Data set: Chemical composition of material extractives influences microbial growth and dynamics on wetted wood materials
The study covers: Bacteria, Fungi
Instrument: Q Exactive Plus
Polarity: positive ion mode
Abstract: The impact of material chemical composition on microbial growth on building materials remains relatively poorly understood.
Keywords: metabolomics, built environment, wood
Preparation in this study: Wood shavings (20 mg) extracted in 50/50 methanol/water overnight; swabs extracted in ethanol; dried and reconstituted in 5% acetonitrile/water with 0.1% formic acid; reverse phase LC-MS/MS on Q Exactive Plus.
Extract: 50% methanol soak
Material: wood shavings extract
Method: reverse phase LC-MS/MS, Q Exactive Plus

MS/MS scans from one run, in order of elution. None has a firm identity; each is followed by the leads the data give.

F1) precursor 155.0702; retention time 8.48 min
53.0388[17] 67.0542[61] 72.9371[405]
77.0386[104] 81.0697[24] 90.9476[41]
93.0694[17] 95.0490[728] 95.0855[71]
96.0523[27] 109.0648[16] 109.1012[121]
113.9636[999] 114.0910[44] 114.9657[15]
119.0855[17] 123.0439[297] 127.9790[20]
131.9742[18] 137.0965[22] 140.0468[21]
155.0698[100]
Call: Precursor loses CH4O to 123.0439, C2H4O2 to 95.0490. The ion is C8H11O3+. May be an in-source fragment. Much of the strong signal is not assigned to this ion.

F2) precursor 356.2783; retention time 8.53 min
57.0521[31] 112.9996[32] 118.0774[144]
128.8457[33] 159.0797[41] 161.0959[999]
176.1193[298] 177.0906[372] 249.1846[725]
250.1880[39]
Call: Assigned ions: 177.0906 C11H13O2+, 161.0959 C11H13O+, 159.0797 C11H11O+. Tentatively 1,4-bis(2-tert-butylperoxypropan-2-yl)benzene, CC(C)(C)OOC(C)(C)c1ccc(C(C)(C)OOC(C)(C)C)cc1 (C20H34O4, [M+NH4]+).
Candidates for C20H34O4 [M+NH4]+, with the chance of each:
- 57% 1,4-bis(2-tert-butylperoxypropan-2-yl)benzene, CC(C)(C)OOC(C)(C)c1ccc(C(C)(C)OOC(C)(C)C)cc1
- 43% none of these

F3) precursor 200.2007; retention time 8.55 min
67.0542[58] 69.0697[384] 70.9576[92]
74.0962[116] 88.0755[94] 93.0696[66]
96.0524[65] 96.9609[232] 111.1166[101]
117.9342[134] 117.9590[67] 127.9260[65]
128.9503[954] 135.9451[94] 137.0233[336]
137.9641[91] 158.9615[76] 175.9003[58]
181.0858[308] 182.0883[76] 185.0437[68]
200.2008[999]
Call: Main product ions: 111.1166 C8H15+, 93.0696 C7H9+, 88.0755 C4H10NO+, 74.0962 C4H12N+, 69.0697 C5H9+, 67.0542 C5H7+. Ion C12H26NO+, likely [M+H]+ of C12H25NO; structure open. Much of the strong signal is not assigned to this ion.

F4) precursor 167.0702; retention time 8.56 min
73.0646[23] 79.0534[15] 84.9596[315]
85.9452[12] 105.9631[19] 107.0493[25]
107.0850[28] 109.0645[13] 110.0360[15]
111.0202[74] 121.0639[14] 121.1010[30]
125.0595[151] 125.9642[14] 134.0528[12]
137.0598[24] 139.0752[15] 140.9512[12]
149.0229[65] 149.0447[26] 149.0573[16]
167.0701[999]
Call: Precursor loses C2H2O to 125.0595. Fragments: 137.0598 C8H9O2+, 125.0595 C7H9O2+, 107.0493 C7H7O+. Ion C9H11O3+, likely [M+H]+ of C9H10O3; structure open.

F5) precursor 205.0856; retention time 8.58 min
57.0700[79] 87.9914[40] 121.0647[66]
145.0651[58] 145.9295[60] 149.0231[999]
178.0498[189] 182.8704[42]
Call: Precursor loses C4H8 to 149.0231. Main product ions: 149.0231 C8H5O3+, 145.0651 C10H9O+, 121.0647 C8H9O+, 57.0700 C4H9+. Tentatively Monobutyl phthalate, CCCCOC(=O)c1ccccc1C(=O)O (C12H14O4, [M+H-H2O]+).
Candidates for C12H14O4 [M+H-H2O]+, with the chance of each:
- 62% Monobutyl phthalate, CCCCOC(=O)c1ccccc1C(=O)O
- 38% none of these

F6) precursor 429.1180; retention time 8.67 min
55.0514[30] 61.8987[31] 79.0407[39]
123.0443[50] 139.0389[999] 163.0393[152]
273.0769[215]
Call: Ion C22H21O9+, likely [M+H]+ of C22H20O9; structure open.
Candidates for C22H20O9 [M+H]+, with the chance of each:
- 15% Catechin 3-O-(1-hydroxy-6-oxo-2-cyclohexene-1-carboxylate), O=C1CCC=CC1(O)C(=O)OC1Cc2c(O)cc(O)cc2OC1c1ccc(O)c(O)c1
- 85% none of these

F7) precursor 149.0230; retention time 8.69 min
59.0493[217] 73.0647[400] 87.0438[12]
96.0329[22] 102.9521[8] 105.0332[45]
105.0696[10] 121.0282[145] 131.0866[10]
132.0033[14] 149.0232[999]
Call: Precursor loses CO to 121.0282, CO2 to 105.0332. Tentative composition C8H5O3+. A better scan would help confirm this.

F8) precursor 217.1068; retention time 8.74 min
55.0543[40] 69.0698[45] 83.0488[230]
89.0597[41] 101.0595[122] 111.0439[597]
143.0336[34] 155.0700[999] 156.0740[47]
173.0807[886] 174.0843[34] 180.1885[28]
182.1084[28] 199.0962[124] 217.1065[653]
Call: Precursor loses H2O to 199.0962. Peaks explained: 173.0807 C8H13O4+, 155.0700 C8H11O3+. Tentatively Lactone G (AA-DEG), O=C1CCCCC(=O)OCCOCCO1 (C10H16O5, [M+H]+).
Candidates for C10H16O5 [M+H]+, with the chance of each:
- 61% Lactone G (AA-DEG), O=C1CCCCC(=O)OCCOCCO1
- 39% none of these

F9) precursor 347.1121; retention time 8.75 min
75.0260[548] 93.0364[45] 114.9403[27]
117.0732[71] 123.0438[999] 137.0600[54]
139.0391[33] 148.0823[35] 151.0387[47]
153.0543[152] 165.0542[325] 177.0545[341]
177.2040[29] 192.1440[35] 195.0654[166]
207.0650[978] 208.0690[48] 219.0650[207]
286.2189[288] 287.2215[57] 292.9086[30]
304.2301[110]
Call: Fragment formulas: 207.0650 C11H11O4+, 177.0545 C10H9O3+, 123.0438 C7H7O2+. Ion C18H19O7+, likely [M+H]+ of C18H18O7; structure open.

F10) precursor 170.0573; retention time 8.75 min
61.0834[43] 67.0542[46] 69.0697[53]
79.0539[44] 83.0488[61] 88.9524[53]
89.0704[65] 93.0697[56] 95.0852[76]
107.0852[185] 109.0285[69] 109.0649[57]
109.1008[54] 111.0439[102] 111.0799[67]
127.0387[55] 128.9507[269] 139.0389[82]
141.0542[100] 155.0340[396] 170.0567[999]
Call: Low-mass fragments fit 155.0340 C7H7O4+, 139.0389 C7H7O3+, 111.0439 C6H7O2+, 109.0649 C7H9O+, 109.0285 C6H5O2+, 93.0697 C7H9+, 89.0704 C3H9N2O+, 67.0542 C5H7+. No confident formula. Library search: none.

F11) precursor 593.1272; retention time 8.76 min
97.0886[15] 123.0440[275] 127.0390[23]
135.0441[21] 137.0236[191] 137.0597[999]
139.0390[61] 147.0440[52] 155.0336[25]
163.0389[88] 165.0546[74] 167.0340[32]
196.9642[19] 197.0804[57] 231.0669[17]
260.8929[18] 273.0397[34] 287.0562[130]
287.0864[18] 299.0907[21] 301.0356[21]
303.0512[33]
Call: Ranked ion formulas (unconfirmed): C30H25O13+ 0.68. Assuming C30H25O13+: assigned ions: 137.0597 C8H9O2+, 123.0440 C7H7O2+. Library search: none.

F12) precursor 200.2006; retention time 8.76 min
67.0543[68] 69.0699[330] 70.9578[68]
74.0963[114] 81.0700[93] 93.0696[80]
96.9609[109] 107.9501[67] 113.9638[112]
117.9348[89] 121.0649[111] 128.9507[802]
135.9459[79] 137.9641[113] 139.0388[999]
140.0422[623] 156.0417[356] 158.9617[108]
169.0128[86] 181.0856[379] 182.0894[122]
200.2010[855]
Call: Tentative composition C12H26NO+. This spectrum alone may not be enough to confirm it. Much of the strong signal is not assigned to this ion.

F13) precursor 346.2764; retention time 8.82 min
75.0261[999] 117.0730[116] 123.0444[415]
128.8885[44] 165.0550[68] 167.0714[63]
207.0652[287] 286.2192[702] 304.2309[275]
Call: Low-mass fragments fit 123.0444 C7H7O2+. Ranked ion formulas (unconfirmed): C19H40NO2S+ 0.09. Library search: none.

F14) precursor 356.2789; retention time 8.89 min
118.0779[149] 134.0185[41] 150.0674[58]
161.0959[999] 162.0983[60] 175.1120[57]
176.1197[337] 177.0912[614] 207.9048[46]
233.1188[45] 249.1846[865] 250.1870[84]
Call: Main product ions: 177.0912 C11H13O2+, 175.1120 C12H15O+, 161.0959 C11H13O+. Tentatively 1,4-bis(2-tert-butylperoxypropan-2-yl)benzene, CC(C)(C)OOC(C)(C)c1ccc(C(C)(C)OOC(C)(C)C)cc1 (C20H34O4, [M+NH4]+).
Candidates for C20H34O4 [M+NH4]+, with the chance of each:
- 57% 1,4-bis(2-tert-butylperoxypropan-2-yl)benzene, CC(C)(C)OOC(C)(C)c1ccc(C(C)(C)OOC(C)(C)C)cc1
- 43% none of these

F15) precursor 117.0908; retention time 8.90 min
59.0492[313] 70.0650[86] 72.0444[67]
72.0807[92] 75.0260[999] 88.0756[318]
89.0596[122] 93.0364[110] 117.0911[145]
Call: Precursor loses C2H4 to 89.0596. Tentative composition C6H13O2+. Another ion of the same compound would help confirm this. Much of the strong signal is not assigned to this ion.
